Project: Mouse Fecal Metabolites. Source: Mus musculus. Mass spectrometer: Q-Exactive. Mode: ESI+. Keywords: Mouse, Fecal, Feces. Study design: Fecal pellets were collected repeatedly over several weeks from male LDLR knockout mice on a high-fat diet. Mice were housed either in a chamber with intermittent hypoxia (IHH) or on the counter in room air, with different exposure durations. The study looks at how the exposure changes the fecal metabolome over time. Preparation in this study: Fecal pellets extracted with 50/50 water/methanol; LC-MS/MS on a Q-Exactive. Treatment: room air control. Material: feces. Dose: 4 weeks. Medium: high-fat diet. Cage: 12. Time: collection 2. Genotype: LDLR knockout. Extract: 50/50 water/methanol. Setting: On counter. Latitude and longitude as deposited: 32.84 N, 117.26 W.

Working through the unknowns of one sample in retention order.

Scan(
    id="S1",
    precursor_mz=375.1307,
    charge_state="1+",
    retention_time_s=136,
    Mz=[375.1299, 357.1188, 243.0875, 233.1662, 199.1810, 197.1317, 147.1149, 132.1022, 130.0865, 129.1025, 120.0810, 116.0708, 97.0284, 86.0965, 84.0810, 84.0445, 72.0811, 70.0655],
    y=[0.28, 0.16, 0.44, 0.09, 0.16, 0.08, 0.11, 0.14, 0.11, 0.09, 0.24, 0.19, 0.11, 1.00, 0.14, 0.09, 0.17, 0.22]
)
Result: Tentative formulas, best first: C15H24N2O7P+ 0.58; C17H19N4O6+ 0.08. Top candidate: [M+H]+ of C15H23N2O7P. Under C15H24N2O7P+: peaks explained: 357.1188 C15H22N2O6P+, 233.1662 C14H21N2O+, 197.1317 C15H17+, 132.1022 C6H14NO2+, 130.0865 C6H12NO2+, 129.1025 C6H13N2O+, 120.0810 C8H10N+, 116.0708 C5H10NO2+, 97.0284 C5H5O2+, 86.0965 C5H12N+, 84.0810 C5H10N+, 84.0445 C4H6NO+, 72.0811 C4H10N+, 70.0655 C4H8N+. Neutral losses: H2O to 357.1188, C5H8O4 to 243.0875.

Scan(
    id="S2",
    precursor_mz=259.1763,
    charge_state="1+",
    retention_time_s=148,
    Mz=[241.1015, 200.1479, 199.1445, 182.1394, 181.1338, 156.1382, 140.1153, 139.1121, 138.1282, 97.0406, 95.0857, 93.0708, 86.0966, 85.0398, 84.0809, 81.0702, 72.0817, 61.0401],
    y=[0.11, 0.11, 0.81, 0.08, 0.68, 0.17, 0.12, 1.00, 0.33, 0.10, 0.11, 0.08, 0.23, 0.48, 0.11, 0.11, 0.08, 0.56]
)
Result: Tentative formulas, best first: C11H23N4O3+ 0.33. By mass alone: 97.0406 C4H5N2O+, 95.0857 C7H11+, 86.0966 C5H12N+, 85.0398 C3H5N2O+, 84.0809 C5H10N+, 72.0817 C4H10N+. Commonly read as 86.0966 (leucine or isoleucine immonium), though other structures fit.

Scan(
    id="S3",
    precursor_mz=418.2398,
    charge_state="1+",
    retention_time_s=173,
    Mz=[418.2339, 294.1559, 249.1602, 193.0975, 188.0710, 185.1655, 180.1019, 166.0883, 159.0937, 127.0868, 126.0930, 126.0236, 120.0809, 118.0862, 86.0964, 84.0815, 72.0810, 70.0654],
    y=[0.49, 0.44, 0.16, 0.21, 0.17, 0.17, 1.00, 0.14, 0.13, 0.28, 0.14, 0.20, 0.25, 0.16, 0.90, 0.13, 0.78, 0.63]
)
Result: By mass alone: 120.0809 C8H10N+, 118.0862 C5H12NO2+, 86.0964 C5H12N+, 84.0815 C5H10N+, 72.0810 C4H10N+, 70.0654 C4H8N+. Commonly read as 120.0809 (phenylalanine immonium), 86.0964 (leucine or isoleucine immonium), 70.0654 (proline immonium), though other structures fit.

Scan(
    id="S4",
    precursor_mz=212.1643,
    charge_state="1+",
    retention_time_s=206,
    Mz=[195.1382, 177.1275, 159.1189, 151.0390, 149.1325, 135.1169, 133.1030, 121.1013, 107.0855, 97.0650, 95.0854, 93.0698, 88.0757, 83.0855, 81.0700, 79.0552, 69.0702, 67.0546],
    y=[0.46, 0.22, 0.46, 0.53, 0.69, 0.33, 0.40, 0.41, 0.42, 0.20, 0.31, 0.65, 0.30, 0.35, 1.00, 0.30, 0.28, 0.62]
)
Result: Likely formula C12H21NO2 ([M+H]+, ion C12H22NO2+). Confidence 0.77.
Fragment ions: 195.1382 C12H19O2+ (NH3 lost); 177.1275 C12H17O+ (H2O + NH3 lost); 149.1325 C11H17+ (CH5NO2 lost); 135.1169 C10H15+ (C2H7NO2 lost); 121.1013 C9H13+ (C3H9NO2 lost); 107.0855 C8H11+; 97.0650 C6H9O+; 95.0854 C7H11+; 93.0698 C7H9+; 88.0757 C4H10NO+; 83.0855 C6H11+; 81.0700 C6H9+; 79.0552 C6H7+; 69.0702 C5H9+; 67.0546 C5H7+

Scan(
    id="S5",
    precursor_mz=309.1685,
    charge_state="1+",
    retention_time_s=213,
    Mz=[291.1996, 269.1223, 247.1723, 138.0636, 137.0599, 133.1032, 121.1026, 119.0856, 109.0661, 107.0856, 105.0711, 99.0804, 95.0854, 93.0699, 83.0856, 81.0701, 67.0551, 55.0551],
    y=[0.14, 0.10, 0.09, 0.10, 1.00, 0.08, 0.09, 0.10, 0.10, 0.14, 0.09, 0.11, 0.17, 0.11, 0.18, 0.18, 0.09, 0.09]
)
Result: Best ion formula, uncertain: C17H25O5+. Another ion of the same compound would help confirm this. Confidence 0.87.
Fragment ions: 137.0599 C8H9O2+; 119.0856 C9H11+; 107.0856 C8H11+; 99.0804 C6H11O+; 95.0854 C7H11+; 93.0699 C7H9+; 83.0856 C6H11+; 81.0701 C6H9+; 67.0551 C5H7+; 55.0551 C4H7+

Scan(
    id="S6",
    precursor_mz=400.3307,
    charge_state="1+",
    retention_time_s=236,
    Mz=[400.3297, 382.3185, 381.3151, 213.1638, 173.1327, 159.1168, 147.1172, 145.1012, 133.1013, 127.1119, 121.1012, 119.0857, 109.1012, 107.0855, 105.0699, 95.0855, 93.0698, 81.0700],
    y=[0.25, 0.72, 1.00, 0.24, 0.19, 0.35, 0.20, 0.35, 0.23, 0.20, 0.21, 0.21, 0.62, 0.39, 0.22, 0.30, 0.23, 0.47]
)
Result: Likely formula C27H46O4 ([M+H-2H2O]+, ion C27H43O2+). Class: Steroids and steroid derivatives. The selected precursor is its M+1 isotope peak. Confidence 0.78.

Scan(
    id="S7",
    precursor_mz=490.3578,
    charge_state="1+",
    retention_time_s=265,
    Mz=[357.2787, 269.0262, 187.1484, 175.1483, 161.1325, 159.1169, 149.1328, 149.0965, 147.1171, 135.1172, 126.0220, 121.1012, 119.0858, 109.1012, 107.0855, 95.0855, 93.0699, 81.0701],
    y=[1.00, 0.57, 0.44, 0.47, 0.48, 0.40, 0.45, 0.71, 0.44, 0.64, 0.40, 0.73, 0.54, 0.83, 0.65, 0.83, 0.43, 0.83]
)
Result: Tentative formulas, best first: C26H52NO5S+ 0.16. By mass alone: 161.1325 C12H17+, 159.1169 C12H15+, 149.1328 C11H17+, 149.0965 C10H13O+, 147.1171 C11H15+, 135.1172 C10H15+, 121.1012 C9H13+, 119.0858 C9H11+, 109.1012 C8H13+, 107.0855 C8H11+, 95.0855 C7H11+, 93.0699 C7H9+, 81.0701 C6H9+.

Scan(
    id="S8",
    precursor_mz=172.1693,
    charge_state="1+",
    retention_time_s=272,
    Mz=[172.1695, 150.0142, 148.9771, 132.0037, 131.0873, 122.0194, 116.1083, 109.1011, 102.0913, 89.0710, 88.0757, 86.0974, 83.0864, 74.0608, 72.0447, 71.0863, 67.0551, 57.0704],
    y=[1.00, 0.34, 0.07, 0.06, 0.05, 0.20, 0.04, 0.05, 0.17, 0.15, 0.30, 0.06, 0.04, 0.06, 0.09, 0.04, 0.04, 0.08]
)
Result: The ion is C10H22NO+. Confidence 1.00.
Fragment ions: 172.1695 C10H22NO+ (precursor); 109.1011 C8H13+ (C2H9NO lost); 102.0913 C5H12NO+ (C5H10 lost); 88.0757 C4H10NO+ (C6H12 lost); 86.0974 C5H12N+ (C5H10O lost); 83.0864 C6H11+ (C4H11NO lost); 74.0608 C3H8NO+ (C7H14 lost); 72.0447 C3H6NO+; 71.0863 C5H11+; 67.0551 C5H7+; 57.0704 C4H9+

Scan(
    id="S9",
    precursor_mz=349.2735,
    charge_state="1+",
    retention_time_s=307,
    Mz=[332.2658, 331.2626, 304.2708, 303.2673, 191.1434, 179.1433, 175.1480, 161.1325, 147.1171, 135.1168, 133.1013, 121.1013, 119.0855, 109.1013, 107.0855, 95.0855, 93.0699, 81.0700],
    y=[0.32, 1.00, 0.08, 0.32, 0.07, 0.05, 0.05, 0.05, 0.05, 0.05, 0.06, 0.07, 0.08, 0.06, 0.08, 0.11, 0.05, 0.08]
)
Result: Likely formula C22H36O3 ([M+H]+, ion C22H37O3+). Confidence 0.83.
Fragment ions: 331.2626 C22H35O2+ (H2O lost); 303.2673 C21H35O+ (CH2O2 lost); 191.1434 C13H19O+; 179.1433 C12H19O+; 175.1480 C13H19+; 161.1325 C12H17+; 147.1171 C11H15+; 135.1168 C10H15+; 133.1013 C10H13+; 121.1013 C9H13+; 119.0855 C9H11+; 109.1013 C8H13+; 107.0855 C8H11+; 95.0855 C7H11+; 93.0699 C7H9+; 81.0700 C6H9+

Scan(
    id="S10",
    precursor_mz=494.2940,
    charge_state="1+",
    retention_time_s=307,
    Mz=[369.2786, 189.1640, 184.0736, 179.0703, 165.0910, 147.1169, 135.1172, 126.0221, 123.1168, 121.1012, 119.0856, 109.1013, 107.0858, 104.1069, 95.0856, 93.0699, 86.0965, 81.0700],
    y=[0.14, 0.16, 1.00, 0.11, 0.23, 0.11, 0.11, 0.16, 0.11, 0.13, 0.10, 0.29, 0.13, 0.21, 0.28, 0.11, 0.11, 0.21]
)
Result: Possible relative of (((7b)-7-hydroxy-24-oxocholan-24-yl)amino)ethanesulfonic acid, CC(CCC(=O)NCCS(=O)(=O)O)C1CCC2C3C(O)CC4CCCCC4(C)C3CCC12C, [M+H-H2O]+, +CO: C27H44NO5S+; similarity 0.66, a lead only. Tentative formulas, best first: C27H44NO5S+ 0.53. Under C27H44NO5S+: main product ions: 369.2786 C25H37O2+, 189.1640 C14H21+, 179.0703 C10H11O3+, 165.0910 C10H13O2+, 147.1169 C11H15+, 135.1172 C10H15+, 126.0221 C2H8NO3S+, 123.1168 C9H15+, 121.1012 C9H13+, 119.0856 C9H11+, 109.1013 C8H13+, 107.0858 C8H11+, 104.1069 C5H14NO+, 95.0856 C7H11+, 93.0699 C7H9+, 86.0965 C5H12N+, 81.0700 C6H9+.

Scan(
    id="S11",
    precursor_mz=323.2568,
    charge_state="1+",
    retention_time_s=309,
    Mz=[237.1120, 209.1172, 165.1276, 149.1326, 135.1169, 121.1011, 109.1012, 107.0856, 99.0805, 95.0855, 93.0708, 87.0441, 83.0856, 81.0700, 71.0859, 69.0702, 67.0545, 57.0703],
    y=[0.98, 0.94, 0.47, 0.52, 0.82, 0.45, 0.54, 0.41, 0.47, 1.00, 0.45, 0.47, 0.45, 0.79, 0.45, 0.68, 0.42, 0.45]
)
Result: Likely formula C20H34O3 ([M+H]+, ion C20H35O3+). Confidence 0.82.
Fragment ions: 209.1172 C12H17O3+; 165.1276 C11H17O+; 149.1326 C11H17+; 135.1169 C10H15+; 121.1011 C9H13+; 109.1012 C8H13+; 107.0856 C8H11+; 99.0805 C6H11O+; 95.0855 C7H11+; 93.0708 C7H9+; 87.0441 C4H7O2+; 83.0856 C6H11+; 81.0700 C6H9+; 71.0859 C5H11+; 69.0702 C5H9+; 67.0545 C5H7+; 57.0703 C4H9+

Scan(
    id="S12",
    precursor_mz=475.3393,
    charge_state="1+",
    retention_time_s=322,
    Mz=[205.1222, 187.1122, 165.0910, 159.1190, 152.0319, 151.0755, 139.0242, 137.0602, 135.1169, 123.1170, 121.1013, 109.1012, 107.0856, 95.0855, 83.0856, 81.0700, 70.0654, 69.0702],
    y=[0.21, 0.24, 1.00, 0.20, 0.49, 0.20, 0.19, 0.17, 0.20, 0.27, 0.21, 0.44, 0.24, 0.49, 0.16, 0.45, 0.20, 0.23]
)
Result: By mass alone: 135.1169 C10H15+, 123.1170 C9H15+, 121.1013 C9H13+, 109.1012 C8H13+, 107.0856 C8H11+, 95.0855 C7H11+, 83.0856 C6H11+, 81.0700 C6H9+, 70.0654 C4H8N+, 69.0702 C5H9+. Commonly read as 70.0654 (proline immonium), though other structures fit.

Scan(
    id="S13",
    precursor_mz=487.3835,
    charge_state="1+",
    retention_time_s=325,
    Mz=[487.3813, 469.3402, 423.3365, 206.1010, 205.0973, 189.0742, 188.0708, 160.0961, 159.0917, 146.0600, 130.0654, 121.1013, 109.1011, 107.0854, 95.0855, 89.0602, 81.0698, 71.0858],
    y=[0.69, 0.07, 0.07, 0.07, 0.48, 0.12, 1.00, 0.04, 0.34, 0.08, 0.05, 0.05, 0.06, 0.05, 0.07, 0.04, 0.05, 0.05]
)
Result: By mass alone: 159.0917 C10H11N2+, 130.0654 C9H8N+, 121.1013 C9H13+, 109.1011 C8H13+, 95.0855 C7H11+, 81.0698 C6H9+, 71.0858 C5H11+. Commonly read as 159.0917 (tryptophan immonium), though other structures fit.

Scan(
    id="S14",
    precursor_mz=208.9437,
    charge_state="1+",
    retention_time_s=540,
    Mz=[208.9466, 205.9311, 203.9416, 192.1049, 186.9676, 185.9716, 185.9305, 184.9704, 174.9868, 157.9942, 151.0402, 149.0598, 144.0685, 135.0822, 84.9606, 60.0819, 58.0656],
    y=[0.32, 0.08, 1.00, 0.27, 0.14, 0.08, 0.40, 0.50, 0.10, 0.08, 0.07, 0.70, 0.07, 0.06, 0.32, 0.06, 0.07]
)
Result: Reads as inorganic or metal-containing ion. Confidence 0.80.
